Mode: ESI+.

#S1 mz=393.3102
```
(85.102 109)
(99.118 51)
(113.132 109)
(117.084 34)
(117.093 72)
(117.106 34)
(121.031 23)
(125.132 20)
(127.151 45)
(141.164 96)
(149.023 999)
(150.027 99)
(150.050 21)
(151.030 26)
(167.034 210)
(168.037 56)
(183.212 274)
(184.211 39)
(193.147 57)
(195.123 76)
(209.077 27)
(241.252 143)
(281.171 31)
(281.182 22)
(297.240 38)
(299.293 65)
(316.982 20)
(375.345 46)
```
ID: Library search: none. No formula scored well. Fragments with one fitting formula: 141.164 C10H21+, 117.093 C6H13O2+, 113.132 C8H17+, 99.118 C7H15+, 85.102 C6H13+. Observed at 16.7 min.

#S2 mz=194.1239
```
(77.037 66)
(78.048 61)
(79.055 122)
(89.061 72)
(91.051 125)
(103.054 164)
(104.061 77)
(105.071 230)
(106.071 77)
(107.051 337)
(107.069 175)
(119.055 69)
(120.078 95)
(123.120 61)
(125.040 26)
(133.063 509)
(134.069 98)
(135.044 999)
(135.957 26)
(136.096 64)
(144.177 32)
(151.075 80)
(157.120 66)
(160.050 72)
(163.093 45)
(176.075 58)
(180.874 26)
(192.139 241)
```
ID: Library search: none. No formula scored well. Fragments with one fitting formula: 136.096 C5H14NO3+, 89.061 C4H9O2+. Observed at 16.7 min.

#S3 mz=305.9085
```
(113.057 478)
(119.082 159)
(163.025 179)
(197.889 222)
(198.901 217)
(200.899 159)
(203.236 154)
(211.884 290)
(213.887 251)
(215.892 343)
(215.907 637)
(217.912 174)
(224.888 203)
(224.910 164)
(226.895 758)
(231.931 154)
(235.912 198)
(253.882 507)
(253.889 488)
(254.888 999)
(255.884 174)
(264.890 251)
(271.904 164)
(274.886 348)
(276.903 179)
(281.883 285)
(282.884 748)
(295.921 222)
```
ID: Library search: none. No formula scored well. Observed at 17.2 min.

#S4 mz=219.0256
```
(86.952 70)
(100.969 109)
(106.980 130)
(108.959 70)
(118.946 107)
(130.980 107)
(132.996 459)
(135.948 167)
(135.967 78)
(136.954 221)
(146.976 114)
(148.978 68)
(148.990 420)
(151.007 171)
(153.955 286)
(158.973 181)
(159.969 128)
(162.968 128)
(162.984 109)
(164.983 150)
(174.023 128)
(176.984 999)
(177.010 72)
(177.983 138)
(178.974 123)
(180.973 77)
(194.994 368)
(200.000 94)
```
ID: Likely inorganic or metal-containing ion. Observed at 17.2 min.

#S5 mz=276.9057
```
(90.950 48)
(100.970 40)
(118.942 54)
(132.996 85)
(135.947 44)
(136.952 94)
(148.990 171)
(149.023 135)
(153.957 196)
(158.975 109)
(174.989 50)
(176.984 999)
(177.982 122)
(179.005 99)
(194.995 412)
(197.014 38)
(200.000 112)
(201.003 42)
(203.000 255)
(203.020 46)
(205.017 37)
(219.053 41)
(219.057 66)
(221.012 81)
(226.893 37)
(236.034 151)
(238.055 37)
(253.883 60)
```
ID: Likely iron adduct ion: FeC6H5O7S+. Observed at 17.3 min.

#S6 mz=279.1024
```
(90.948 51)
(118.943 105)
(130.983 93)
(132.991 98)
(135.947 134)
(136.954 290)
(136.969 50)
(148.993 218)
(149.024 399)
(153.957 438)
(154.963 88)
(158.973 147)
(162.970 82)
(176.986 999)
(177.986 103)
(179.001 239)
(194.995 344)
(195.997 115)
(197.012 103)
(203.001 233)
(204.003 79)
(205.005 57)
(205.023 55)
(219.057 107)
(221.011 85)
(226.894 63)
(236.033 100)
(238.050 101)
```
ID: Likely metal adduct ion. Observed at 17.4 min.

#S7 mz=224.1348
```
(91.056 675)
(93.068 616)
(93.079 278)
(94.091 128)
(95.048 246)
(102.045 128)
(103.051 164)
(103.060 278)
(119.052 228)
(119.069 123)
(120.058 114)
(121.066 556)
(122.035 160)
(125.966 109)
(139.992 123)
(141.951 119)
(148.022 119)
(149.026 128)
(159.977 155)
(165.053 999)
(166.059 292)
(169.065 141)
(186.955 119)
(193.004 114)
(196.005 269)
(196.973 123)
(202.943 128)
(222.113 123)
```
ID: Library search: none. No formula scored well. Observed at 17.8 min.

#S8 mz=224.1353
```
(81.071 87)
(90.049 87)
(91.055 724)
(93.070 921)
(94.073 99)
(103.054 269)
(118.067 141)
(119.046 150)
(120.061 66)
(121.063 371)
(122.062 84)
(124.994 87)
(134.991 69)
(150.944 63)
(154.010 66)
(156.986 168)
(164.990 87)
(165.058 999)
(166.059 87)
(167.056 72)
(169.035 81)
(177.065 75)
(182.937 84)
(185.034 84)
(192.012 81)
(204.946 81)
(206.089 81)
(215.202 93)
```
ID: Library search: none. Ranked ion formulas (unconfirmed): C9H22NO3S+, score 0.12. Fragments with one fitting formula: 81.071 C6H9+. Observed at 18.0 min.

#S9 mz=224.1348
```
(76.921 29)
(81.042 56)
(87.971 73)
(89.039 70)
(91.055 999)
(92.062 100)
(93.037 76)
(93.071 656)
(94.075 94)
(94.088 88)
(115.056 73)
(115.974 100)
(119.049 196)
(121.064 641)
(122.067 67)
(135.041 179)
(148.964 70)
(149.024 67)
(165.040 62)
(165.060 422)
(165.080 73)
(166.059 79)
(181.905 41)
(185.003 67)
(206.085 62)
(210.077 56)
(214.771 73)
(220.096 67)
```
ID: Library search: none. No formula scored well. Losses from the precursor: C3H9N to 165.060. Observed at 18.1 min.

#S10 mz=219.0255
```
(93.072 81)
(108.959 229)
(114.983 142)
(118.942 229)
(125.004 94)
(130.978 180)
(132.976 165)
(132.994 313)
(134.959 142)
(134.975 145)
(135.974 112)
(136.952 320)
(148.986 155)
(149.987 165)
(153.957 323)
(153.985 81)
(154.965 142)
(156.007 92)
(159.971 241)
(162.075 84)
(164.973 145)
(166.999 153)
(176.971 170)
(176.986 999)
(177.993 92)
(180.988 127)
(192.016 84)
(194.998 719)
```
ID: Likely inorganic or metal-containing ion. A better scan would help confirm this. Observed at 18.2 min.

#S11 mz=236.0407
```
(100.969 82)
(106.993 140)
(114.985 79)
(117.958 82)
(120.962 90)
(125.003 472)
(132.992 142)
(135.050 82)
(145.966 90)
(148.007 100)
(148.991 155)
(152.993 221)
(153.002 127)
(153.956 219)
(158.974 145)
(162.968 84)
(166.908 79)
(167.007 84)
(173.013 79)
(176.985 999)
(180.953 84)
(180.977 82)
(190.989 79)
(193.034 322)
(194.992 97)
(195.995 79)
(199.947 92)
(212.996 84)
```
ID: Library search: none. No formula scored well. Losses from the precursor: HNCO to 193.034. Observed at 18.3 min.

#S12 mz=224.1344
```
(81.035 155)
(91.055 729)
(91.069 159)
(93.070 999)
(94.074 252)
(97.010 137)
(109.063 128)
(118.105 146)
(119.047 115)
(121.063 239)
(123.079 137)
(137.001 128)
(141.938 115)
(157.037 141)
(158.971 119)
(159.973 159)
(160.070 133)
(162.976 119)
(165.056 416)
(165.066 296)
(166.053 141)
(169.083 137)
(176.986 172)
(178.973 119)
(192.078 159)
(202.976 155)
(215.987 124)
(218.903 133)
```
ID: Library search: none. Ranked ion formulas (unconfirmed): C9H22NO3S+, score 0.09. Observed at 18.3 min.

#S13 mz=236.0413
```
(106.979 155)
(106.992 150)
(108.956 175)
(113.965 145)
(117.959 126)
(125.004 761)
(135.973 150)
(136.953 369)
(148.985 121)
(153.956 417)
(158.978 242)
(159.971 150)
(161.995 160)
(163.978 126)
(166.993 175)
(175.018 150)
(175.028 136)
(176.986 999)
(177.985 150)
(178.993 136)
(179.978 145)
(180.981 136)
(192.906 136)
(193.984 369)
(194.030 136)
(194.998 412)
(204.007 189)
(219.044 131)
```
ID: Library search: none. No formula scored well. Losses from the precursor: C2H2O to 194.030, C4H8 to 179.978. Observed at 18.5 min.

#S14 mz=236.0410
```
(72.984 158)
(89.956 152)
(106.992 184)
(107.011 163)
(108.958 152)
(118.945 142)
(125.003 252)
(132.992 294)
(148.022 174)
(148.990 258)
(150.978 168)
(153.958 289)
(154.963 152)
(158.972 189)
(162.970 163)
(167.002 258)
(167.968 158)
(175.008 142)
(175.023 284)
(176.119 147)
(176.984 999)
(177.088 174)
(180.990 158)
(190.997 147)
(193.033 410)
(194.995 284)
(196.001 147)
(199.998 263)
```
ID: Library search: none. No formula scored well. Losses from the precursor: HNCO to 193.033. Observed at 18.5 min.

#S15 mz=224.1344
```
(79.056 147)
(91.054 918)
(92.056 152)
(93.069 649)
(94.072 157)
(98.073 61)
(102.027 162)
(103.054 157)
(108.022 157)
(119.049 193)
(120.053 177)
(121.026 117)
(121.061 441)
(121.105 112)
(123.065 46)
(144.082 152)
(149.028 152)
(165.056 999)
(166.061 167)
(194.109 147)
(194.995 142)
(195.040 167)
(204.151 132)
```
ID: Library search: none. Ranked ion formulas (unconfirmed): C9H22NO3S+, score 0.08. Observed at 18.9 min.
